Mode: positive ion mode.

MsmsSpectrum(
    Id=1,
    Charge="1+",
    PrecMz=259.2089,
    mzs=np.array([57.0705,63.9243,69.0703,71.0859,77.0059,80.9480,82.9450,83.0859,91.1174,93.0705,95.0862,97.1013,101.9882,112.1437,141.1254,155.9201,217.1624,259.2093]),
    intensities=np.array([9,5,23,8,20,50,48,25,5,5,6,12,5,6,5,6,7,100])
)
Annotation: Mass differences fit C3H6 to 217.1624. Low-mass fragments fit 97.1013 C7H13+, 83.0859 C6H11+, 71.0859 C5H11+, 69.0703 C5H9+, 57.0705 C4H9+. RT 2.3 min.

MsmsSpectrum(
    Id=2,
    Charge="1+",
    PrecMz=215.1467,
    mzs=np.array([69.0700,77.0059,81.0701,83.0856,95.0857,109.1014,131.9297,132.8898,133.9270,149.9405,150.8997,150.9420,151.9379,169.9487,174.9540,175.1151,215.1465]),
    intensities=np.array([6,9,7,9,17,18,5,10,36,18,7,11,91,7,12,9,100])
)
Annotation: Best ion formula, uncertain: C12H23OS+. The call may need more than this one scan. RT 2.5 min.

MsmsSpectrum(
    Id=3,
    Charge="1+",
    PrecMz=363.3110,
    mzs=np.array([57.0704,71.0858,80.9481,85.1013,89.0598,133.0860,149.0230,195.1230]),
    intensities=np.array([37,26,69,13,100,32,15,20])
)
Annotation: [M+H]+ of C20H42O5; probably 3,6,9,12-Tetraoxatetracosan-1-ol, CCCCCCCCCCCCOCCOCCOCCOCCO or a near isomer. Class: Organooxygen compounds. (p = 0.87). RT 2.5 min.
Ranked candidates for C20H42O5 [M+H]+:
3,6,9,12-Tetraoxatetracosan-1-ol, CCCCCCCCCCCCOCCOCCOCCOCCO: 0.87
none of these: 0.13
Peaks:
195.1230 = C8H19O5+
85.1013 = C6H13+
71.0858 = C5H11+
57.0704 = C4H9+

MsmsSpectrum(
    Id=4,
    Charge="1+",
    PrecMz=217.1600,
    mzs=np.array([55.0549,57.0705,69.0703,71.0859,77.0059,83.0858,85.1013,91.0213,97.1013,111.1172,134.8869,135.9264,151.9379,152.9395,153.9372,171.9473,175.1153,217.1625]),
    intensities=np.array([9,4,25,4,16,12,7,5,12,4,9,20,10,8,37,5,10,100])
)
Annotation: Low-mass fragments fit 111.1172 C8H15+, 97.1013 C7H13+, 85.1013 C6H13+, 83.0858 C6H11+, 71.0859 C5H11+, 69.0703 C5H9+, 57.0705 C4H9+, 55.0549 C4H7+. RT 2.4 min.

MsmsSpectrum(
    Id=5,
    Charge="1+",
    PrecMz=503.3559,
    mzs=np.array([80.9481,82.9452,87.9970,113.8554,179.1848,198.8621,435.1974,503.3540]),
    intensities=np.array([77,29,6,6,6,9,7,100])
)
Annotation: The ion is C25H52NaO8+. Another ion of the same compound would help confirm this. Some main peaks are unassigned, so the spectrum may be mixed. RT 2.3 min.

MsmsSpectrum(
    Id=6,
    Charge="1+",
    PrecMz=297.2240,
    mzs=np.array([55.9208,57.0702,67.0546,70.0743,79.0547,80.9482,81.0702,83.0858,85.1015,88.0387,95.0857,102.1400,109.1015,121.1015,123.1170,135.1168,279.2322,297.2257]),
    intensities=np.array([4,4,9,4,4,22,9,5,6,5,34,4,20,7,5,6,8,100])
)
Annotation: Low-mass fragments fit 135.1168 C10H15+, 123.1170 C9H15+, 121.1015 C9H13+, 109.1015 C8H13+, 95.0857 C7H11+, 88.0387 C3H6NO2+, 85.1015 C6H13+, 83.0858 C6H11+, 81.0702 C6H9+, 79.0547 C6H7+, 67.0546 C5H7+, 57.0702 C4H9+. RT 2.3 min.

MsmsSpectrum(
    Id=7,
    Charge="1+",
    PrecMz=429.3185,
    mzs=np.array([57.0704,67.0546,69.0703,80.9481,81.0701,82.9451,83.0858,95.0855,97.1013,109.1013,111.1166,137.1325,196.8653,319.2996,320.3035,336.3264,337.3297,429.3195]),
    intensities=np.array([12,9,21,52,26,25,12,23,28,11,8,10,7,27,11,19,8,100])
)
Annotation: The ion is C22H46NaO6+. Class: Organooxygen compounds. Another ion of the same compound would help confirm this. (p = 0.98). RT 2.5 min.
Peaks:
429.3195 = precursor
137.1325 = C10H17+
111.1166 = C8H15+
109.1013 = C8H13+
97.1013 = C7H13+
95.0855 = C7H11+
83.0858 = C6H11+
81.0701 = C6H9+
69.0703 = C5H9+
67.0546 = C5H7+
57.0704 = C4H9+

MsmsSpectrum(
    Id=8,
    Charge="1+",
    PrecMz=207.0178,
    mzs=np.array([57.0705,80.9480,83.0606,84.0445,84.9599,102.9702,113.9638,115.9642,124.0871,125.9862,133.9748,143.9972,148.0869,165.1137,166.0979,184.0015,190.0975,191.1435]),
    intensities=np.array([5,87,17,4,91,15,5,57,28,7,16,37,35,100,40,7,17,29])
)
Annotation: Low-mass fragments fit 83.0606 C4H7N2+. RT 2.3 min.

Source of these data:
Instrument: Q Exactive
Method: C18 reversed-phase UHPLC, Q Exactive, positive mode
Run type: blank
Dataset: EMP 500 Metabolomics
Accession: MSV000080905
